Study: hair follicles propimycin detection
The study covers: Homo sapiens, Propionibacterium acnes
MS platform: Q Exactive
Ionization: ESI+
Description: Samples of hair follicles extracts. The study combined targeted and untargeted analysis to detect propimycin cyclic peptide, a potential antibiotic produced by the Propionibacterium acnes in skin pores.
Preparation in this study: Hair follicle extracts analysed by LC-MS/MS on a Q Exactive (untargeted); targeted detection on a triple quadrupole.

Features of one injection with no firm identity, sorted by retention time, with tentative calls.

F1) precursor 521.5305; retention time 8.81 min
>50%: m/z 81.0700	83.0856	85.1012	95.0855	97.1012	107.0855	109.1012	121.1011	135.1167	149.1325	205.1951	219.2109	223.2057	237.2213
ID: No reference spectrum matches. Ranked ion formulas (unconfirmed): C35H69O2+, score 0.60. If C35H69O2+: fragment formulas: 237.2213 C16H29O+, 223.2057 C15H27O+, 219.2109 C16H27+, 205.1951 C15H25+, 149.1325 C11H17+, 109.1012 C8H13+, 107.0855 C8H11+, 97.1012 C7H13+, 95.0855 C7H11+, 85.1012 C6H13+, 83.0856 C6H11+, 81.0700 C6H9+.

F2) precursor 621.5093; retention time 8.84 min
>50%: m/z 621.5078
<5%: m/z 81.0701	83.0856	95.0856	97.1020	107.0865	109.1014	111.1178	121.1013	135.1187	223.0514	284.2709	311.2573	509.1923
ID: Tentative composition C38H69O6+. Confidence 0.74.
Assigned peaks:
621.5078 C38H69O6+ (precursor)
311.2573 C19H35O3+
111.1178 C8H15+
109.1014 C8H13+
107.0865 C8H11+
97.1020 C7H13+
95.0856 C7H11+
83.0856 C6H11+
81.0701 C6H9+

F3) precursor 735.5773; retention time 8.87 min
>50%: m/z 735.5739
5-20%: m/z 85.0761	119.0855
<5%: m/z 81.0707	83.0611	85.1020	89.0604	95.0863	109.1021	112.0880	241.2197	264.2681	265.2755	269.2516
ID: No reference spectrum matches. No confident formula. Small ions: 119.0855 C9H11+, 95.0863 C7H11+, 89.0604 C4H9O2+, 85.1020 C6H13+, 85.0761 C4H9N2+, 83.0611 C4H7N2+, 81.0707 C6H9+.

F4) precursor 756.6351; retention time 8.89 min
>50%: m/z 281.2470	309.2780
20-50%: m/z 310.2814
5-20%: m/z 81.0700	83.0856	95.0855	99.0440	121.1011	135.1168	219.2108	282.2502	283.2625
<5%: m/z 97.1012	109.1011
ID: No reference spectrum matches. No confident formula. Small ions: 95.0855 C7H11+, 83.0856 C6H11+, 81.0700 C6H9+.

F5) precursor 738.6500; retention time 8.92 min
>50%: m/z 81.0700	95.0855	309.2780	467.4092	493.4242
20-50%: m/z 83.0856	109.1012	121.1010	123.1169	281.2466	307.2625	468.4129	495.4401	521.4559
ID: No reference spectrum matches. No confident formula. Small ions: 109.1012 C8H13+, 95.0855 C7H11+, 83.0856 C6H11+, 81.0700 C6H9+.

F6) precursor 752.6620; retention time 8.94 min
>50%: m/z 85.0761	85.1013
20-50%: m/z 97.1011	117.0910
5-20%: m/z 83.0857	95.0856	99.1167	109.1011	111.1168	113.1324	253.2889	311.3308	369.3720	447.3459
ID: Ion C42H90NO9+, likely [M+NH4]+ of C42H86O9; structure open. Confidence 0.78.
Structure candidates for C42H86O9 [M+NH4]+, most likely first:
CCCCCCCCCCCCCCCCCCOCC(C)OCC(C)OCC(C)OCC(C)OCC(C)OCC(C)OCC(C)OCC(C)O (in silico) (20%)
not listed (80%)
Assigned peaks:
369.3720 C24H49O2+
311.3308 C21H43O+
253.2889 C18H37+
117.0910 C6H13O2+
113.1324 C8H17+
111.1168 C8H15+
109.1011 C8H13+
99.1167 C7H15+
97.1011 C7H13+
95.0856 C7H11+
85.1013 C6H13+
83.0857 C6H11+

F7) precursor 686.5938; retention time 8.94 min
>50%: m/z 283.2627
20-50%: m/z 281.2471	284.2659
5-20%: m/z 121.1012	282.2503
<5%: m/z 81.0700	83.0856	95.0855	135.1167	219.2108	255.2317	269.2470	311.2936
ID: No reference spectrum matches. Ranked ion formulas (unconfirmed): C40H80NO7+, score 0.69. If C40H80NO7+: fragments: 283.2627 C18H35O2+, 281.2471 C18H33O2+, 255.2317 C16H31O2+, 219.2108 C16H27+, 95.0855 C7H11+, 81.0700 C6H9+.

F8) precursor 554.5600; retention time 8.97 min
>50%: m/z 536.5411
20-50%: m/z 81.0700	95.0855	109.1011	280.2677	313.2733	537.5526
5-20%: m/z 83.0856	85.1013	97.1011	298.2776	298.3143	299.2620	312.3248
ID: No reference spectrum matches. No confident formula. Small ions: 109.1011 C8H13+, 97.1011 C7H13+, 95.0855 C7H11+, 85.1013 C6H13+, 83.0856 C6H11+, 81.0700 C6H9+.

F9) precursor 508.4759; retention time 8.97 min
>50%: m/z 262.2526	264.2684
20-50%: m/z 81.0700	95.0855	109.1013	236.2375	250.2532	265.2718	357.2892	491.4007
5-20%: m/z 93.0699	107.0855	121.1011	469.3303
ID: Tentatively the lipid Cer 32:2;O2 (C32H61NO3, [M+H]+). Confidence 0.66.
Assigned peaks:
264.2684 C18H34N+
262.2526 C18H32N+
250.2532 C17H32N+
236.2375 C16H30N+
109.1013 C8H13+
107.0855 C8H11+
95.0855 C7H11+
93.0699 C7H9+
81.0700 C6H9+

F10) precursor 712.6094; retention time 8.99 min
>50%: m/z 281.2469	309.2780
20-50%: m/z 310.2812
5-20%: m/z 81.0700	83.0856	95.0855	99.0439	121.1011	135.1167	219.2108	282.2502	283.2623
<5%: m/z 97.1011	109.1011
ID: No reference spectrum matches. No confident formula. Small ions: 95.0855 C7H11+, 83.0856 C6H11+, 81.0700 C6H9+.

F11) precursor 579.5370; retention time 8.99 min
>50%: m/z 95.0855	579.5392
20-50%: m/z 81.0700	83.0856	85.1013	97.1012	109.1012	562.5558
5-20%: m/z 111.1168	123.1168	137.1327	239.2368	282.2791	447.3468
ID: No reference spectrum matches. Ranked ion formulas (unconfirmed): C37H71O4+, score 0.20. Small ions: 137.1327 C10H17+, 111.1168 C8H15+, 109.1012 C8H13+, 97.1012 C7H13+, 95.0855 C7H11+, 85.1013 C6H13+, 83.0856 C6H11+, 81.0700 C6H9+.

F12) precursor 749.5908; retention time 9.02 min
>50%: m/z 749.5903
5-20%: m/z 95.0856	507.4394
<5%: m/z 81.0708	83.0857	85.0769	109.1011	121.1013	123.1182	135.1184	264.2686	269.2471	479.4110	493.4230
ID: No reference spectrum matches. No confident formula. Small ions: 109.1011 C8H13+, 95.0856 C7H11+, 85.0769 C4H9N2+, 83.0857 C6H11+, 81.0708 C6H9+.

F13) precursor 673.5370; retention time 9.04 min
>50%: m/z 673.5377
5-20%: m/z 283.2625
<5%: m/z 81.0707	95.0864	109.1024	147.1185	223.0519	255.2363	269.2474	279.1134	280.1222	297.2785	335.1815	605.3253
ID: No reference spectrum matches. No confident formula. Small ions: 95.0864 C7H11+, 81.0707 C6H9+.

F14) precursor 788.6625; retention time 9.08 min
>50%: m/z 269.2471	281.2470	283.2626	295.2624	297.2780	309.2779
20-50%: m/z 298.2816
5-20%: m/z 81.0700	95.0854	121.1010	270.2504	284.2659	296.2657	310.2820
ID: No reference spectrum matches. No confident formula. Small ions: 95.0854 C7H11+, 81.0700 C6H9+.

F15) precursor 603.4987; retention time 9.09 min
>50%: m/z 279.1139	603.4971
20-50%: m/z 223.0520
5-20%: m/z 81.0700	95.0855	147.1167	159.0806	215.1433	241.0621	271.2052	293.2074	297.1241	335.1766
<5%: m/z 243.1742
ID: Tentative composition C36H68NaO5+. This scan alone may not settle the call.

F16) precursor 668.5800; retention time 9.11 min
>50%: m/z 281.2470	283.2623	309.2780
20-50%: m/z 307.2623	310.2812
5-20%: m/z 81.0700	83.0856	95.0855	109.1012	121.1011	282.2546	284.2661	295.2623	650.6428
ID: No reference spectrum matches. Ranked ion formulas (unconfirmed): C40H78NO6+, score 0.47. Small ions: 109.1012 C8H13+, 95.0855 C7H11+, 83.0856 C6H11+, 81.0700 C6H9+.

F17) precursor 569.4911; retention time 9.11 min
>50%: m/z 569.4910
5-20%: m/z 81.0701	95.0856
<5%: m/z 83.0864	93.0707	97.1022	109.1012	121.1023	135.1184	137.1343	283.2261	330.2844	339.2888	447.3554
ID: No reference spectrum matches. No confident formula. Small ions: 109.1012 C8H13+, 95.0856 C7H11+, 93.0707 C7H9+, 83.0864 C6H11+, 81.0701 C6H9+.

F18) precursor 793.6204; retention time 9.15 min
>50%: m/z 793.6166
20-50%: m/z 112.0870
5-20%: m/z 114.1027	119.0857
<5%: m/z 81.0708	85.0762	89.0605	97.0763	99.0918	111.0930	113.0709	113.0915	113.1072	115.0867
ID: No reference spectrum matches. No confident formula. Small ions: 119.0857 C9H11+, 115.0867 C5H11N2O+, 113.1072 C6H13N2+, 113.0709 C5H9N2O+, 99.0918 C5H11N2+, 97.0763 C5H9N2+, 89.0605 C4H9O2+, 85.0762 C4H9N2+.

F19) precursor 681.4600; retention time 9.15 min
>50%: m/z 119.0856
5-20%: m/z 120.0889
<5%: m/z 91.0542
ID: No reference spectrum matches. Ranked ion formulas (unconfirmed): C37H66N2O7P+, score 0.17. Small ions: 119.0856 C9H11+.

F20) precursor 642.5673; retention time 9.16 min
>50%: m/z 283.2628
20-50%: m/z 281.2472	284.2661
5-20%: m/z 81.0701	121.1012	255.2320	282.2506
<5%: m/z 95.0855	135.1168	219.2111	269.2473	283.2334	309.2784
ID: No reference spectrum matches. Ranked ion formulas (unconfirmed): C38H76NO6+, score 0.61. The first would be C38H72O6 as [M+NH4]+. If C38H76NO6+: main product ions: 283.2628 C18H35O2+, 281.2472 C18H33O2+, 269.2473 C17H33O2+, 255.2320 C16H31O2+, 219.2111 C16H27+, 95.0855 C7H11+, 81.0701 C6H9+.

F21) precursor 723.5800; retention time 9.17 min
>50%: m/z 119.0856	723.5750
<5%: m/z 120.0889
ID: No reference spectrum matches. Ranked ion formulas (unconfirmed): C42H80N2O5P+, score 0.12. Small ions: 119.0856 C9H11+.

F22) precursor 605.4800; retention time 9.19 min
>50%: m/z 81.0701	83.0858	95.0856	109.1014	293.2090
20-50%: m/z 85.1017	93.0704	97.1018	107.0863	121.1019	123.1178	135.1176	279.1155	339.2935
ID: Tentative composition C37H65O6+. The call may need more than this one scan. Confidence 0.66.
Assigned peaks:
109.1014 C8H13+
107.0863 C8H11+
97.1018 C7H13+
95.0856 C7H11+
93.0704 C7H9+
85.1017 C6H13+
83.0858 C6H11+
81.0701 C6H9+

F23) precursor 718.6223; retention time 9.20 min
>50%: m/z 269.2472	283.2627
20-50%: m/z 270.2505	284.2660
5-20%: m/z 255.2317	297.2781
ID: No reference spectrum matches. Ranked ion formulas (unconfirmed): C41H84NO8+, score 0.27.

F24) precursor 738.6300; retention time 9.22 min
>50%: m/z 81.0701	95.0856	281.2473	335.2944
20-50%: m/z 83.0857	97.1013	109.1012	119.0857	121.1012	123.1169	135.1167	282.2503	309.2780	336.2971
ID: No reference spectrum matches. No confident formula. Small ions: 119.0857 C9H11+, 109.1012 C8H13+, 97.1013 C7H13+, 95.0856 C7H11+, 83.0857 C6H11+, 81.0701 C6H9+.

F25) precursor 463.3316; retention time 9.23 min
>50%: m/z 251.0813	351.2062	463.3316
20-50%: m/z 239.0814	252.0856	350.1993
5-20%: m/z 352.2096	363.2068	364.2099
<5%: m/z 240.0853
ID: Tentatively 1,4-bis(octylamino)anthracene-9,10-dione, CCCCCCCCNc1ccc(NCCCCCCCC)c2c1C(=O)c1ccccc1C2=O or a related isomer (C30H42N2O2, [M+H]+). Class: Anthracenes. Confidence 0.53.
Structure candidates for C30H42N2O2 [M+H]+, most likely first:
1,4-bis(octylamino)anthracene-9,10-dione, CCCCCCCCNc1ccc(NCCCCCCCC)c2c1C(=O)c1ccccc1C2=O (26%)
1,4-bis(2-ethylhexylamino)anthracene-9,10-dione, CCCCC(CC)CNc1ccc(NCC(CC)CCCC)c2c1C(=O)c1ccccc1C2=O (26%)
not listed (48%)
Assigned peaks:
463.3316 C30H43N2O2+ (precursor)
363.2068 C23H27N2O2+
351.2062 C22H27N2O2+
350.1993 C22H26N2O2+•
251.0813 C15H11N2O2+
239.0814 C14H11N2O2+

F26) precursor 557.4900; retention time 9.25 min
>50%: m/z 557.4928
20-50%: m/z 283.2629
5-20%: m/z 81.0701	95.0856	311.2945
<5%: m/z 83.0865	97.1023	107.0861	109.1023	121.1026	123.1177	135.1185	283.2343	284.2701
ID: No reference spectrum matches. Ranked ion formulas (unconfirmed): C37H65O3+, score 0.26; C32H65N2O5+, score 0.24. Small ions: 107.0861 C8H11+, 95.0856 C7H11+, 81.0701 C6H9+.

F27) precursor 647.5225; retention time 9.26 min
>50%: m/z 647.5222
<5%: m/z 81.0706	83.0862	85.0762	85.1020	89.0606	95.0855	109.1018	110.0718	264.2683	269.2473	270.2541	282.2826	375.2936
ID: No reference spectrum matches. Ranked ion formulas (unconfirmed): C35H71N2O8+, score 0.09. Small ions: 109.1018 C8H13+, 95.0855 C7H11+, 89.0606 C4H9O2+, 85.1020 C6H13+, 85.0762 C4H9N2+, 83.0862 C6H11+, 81.0706 C6H9+. Possible markers: 89.0606 (polyethylene glycol unit).

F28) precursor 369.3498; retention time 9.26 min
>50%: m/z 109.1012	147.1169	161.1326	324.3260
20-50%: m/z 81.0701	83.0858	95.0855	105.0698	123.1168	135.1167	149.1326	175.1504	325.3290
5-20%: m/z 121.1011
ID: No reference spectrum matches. No confident formula. Small ions: 161.1326 C12H17+, 149.1326 C11H17+, 147.1169 C11H15+, 109.1012 C8H13+, 105.0698 C8H9+, 95.0855 C7H11+, 83.0858 C6H11+, 81.0701 C6H9+.

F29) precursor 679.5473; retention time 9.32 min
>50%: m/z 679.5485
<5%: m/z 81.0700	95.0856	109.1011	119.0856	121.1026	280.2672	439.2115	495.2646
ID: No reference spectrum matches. No confident formula. Small ions: 119.0856 C9H11+, 109.1011 C8H13+, 95.0856 C7H11+, 81.0700 C6H9+.
